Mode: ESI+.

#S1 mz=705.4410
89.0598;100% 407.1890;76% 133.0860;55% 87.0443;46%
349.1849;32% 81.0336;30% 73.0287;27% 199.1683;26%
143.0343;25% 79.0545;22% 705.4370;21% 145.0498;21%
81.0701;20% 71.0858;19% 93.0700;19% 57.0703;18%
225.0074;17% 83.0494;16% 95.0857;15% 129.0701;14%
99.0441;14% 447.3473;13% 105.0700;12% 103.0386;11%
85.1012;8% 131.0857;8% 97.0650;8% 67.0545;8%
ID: Low-mass fragments fit 145.0498 C6H9O4+, 131.0857 C10H11+, 129.0701 C10H9+, 105.0700 C8H9+, 103.0386 C4H7O3+, 99.0441 C5H7O2+, 97.0650 C6H9O+, 95.0857 C7H11+, 93.0700 C7H9+, 89.0598 C4H9O2+, 87.0443 C4H7O2+, 85.1012 C6H13+, 83.0494 C5H7O+, 81.0701 C6H9+, 81.0336 C5H5O+, 79.0545 C6H7+, 73.0287 C3H5O2+, 71.0858 C5H11+, 67.0545 C5H7+, 57.0703 C4H9+. Formula: undetermined. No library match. RT = 5.9 min

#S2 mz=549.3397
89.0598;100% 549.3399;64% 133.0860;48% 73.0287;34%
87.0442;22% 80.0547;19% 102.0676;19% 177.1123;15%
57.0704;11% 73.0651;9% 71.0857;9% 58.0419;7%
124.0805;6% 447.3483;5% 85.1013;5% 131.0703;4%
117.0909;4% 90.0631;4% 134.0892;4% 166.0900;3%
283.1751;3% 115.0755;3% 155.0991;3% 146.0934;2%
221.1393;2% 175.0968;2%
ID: Tentatively CCCCCCCCCCOCCOCCOCCOCCOCCOCCOCCOCCO or a related isomer (C26H54O9, [M+K]+). Likely class: Organooxygen compounds. Another ion of the same compound would help confirm this. RT = 6.3 min.
Peaks:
57.0704: C4H9+
71.0857: C5H11+
73.0287: C3H5O2+
73.0651: C4H9O+
85.1013: C6H13+
87.0442: C4H7O2+
89.0598: C4H9O2+
117.0909: C6H13O2+
131.0703: C6H11O3+
549.3399: C26H54KO9+ (precursor)

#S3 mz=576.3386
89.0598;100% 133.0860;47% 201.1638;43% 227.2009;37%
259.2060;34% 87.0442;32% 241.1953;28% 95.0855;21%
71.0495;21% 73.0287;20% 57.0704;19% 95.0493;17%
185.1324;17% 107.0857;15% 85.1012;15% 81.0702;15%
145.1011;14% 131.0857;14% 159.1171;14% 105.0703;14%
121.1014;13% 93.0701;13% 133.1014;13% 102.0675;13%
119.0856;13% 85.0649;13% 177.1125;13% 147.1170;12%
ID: Tentative formulas, best first: C28H50NO11+, score 0.52. If C28H50NO11+: peaks explained: 259.2060 C18H27O+, 241.1953 C18H25+, 227.2009 C14H27O2+, 201.1638 C15H21+, 185.1324 C14H17+, 159.1171 C12H15+, 147.1170 C11H15+, 145.1011 C11H13+, 131.0857 C10H11+, 121.1014 C9H13+, 119.0856 C9H11+, 107.0857 C8H11+, 105.0703 C8H9+, 95.0855 C7H11+, 95.0493 C6H7O+, 93.0701 C7H9+, 89.0598 C4H9O2+, 87.0442 C4H7O2+, 85.1012 C6H13+, 85.0649 C5H9O+, 81.0702 C6H9+, 73.0287 C3H5O2+, 71.0495 C4H7O+, 57.0704 C4H9+. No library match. RT = 6.1 min

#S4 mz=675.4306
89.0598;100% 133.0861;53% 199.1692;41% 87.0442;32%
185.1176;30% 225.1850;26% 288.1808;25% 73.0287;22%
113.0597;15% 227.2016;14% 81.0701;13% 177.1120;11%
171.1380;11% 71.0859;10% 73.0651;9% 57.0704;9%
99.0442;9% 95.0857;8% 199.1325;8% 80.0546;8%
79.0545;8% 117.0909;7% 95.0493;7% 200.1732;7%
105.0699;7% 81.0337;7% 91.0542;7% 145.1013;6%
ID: Tentative formulas, best first: C35H63O12+, score 0.71. If right, neutral C35H62O12, [M+H]+. If C35H63O12+: assigned ions: 227.2016 C14H27O2+, 225.1850 C14H25O2+, 199.1692 C12H23O2+, 199.1325 C11H19O3+, 185.1176 C10H17O3+, 171.1380 C10H19O2+, 145.1013 C11H13+, 117.0909 C6H13O2+, 113.0597 C6H9O2+, 105.0699 C8H9+, 99.0442 C5H7O2+, 95.0857 C7H11+, 95.0493 C6H7O+, 91.0542 C7H7+, 89.0598 C4H9O2+, 87.0442 C4H7O2+, 81.0701 C6H9+, 81.0337 C5H5O+, 79.0545 C6H7+, 73.0651 C4H9O+, 73.0287 C3H5O2+, 71.0859 C5H11+, 57.0704 C4H9+. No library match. RT = 6.2 min

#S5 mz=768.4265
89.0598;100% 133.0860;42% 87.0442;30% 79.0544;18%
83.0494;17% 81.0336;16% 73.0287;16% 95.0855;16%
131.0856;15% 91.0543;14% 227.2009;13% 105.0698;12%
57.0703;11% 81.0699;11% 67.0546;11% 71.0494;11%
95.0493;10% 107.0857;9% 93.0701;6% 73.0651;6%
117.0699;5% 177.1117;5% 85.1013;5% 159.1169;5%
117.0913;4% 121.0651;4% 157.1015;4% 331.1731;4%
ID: Low-mass fragments fit 131.0856 C10H11+, 117.0699 C9H9+, 107.0857 C8H11+, 105.0698 C8H9+, 95.0855 C7H11+, 95.0493 C6H7O+, 93.0701 C7H9+, 91.0543 C7H7+, 89.0598 C4H9O2+, 87.0442 C4H7O2+, 83.0494 C5H7O+, 81.0699 C6H9+, 81.0336 C5H5O+, 79.0544 C6H7+, 73.0651 C4H9O+, 73.0287 C3H5O2+, 71.0494 C4H7O+, 67.0546 C5H7+, 57.0703 C4H9+. Formula: undetermined. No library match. RT = 6.2 min

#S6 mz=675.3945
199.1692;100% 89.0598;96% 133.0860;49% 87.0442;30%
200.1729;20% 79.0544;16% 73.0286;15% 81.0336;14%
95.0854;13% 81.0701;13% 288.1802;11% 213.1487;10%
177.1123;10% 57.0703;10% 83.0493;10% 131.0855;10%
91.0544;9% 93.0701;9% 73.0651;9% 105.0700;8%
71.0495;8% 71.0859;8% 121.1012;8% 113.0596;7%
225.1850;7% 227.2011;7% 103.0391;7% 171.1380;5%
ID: Tentative formulas, best first: C34H59O13+, score 0.57. If right, neutral C34H58O13, [M+H]+. If C34H59O13+: peaks explained: 227.2011 C14H27O2+, 225.1850 C14H25O2+, 213.1487 C12H21O3+, 199.1692 C12H23O2+, 171.1380 C10H19O2+, 131.0855 C10H11+, 121.1012 C9H13+, 113.0596 C6H9O2+, 105.0700 C8H9+, 103.0391 C4H7O3+, 95.0854 C7H11+, 93.0701 C7H9+, 91.0544 C7H7+, 89.0598 C4H9O2+, 87.0442 C4H7O2+, 83.0493 C5H7O+, 81.0701 C6H9+, 81.0336 C5H5O+, 79.0544 C6H7+, 73.0651 C4H9O+, 73.0286 C3H5O2+, 71.0859 C5H11+, 71.0495 C4H7O+, 57.0703 C4H9+. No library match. RT = 6.1 min

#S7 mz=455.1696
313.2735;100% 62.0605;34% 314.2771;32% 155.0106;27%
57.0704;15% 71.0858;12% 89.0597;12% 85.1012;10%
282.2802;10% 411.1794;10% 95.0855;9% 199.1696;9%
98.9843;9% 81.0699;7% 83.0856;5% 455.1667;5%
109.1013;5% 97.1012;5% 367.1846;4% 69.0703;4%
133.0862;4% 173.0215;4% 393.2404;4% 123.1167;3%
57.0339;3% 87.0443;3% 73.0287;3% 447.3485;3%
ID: Low-mass fragments fit 109.1013 C8H13+, 95.0855 C7H11+, 89.0597 C4H9O2+, 85.1012 C6H13+, 83.0856 C6H11+, 81.0699 C6H9+, 71.0858 C5H11+, 62.0605 C2H8NO+, 57.0704 C4H9+. Formula: undetermined. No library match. RT = 6.2 min

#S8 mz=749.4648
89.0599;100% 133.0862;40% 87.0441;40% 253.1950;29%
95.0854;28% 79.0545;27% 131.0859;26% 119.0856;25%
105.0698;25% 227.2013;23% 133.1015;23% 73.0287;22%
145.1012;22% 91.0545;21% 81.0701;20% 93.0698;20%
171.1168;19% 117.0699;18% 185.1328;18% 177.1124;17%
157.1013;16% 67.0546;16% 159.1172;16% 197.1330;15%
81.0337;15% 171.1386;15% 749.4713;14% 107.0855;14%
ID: Low-mass fragments fit 171.1386 C10H19O2+, 171.1168 C13H15+, 159.1172 C12H15+, 157.1013 C12H13+, 145.1012 C11H13+, 131.0859 C10H11+, 119.0856 C9H11+, 117.0699 C9H9+, 107.0855 C8H11+, 105.0698 C8H9+, 95.0854 C7H11+, 93.0698 C7H9+, 91.0545 C7H7+, 89.0599 C4H9O2+, 87.0441 C4H7O2+, 81.0701 C6H9+, 81.0337 C5H5O+, 79.0545 C6H7+, 73.0287 C3H5O2+, 67.0546 C5H7+. Tentative formulas, best first: C38H69O14+, score 0.14; C45H65O9+, score 0.09. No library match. RT = 6.2 min

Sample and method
Species: Homo sapiens
Acquired on: Q Exactive
Preparation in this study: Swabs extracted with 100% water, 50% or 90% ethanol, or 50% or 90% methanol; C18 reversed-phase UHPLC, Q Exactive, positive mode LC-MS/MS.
Method: C18 RP-UHPLC Q Exactive positive
Extract: 100% water
Swab type: S1
Material: feces
Data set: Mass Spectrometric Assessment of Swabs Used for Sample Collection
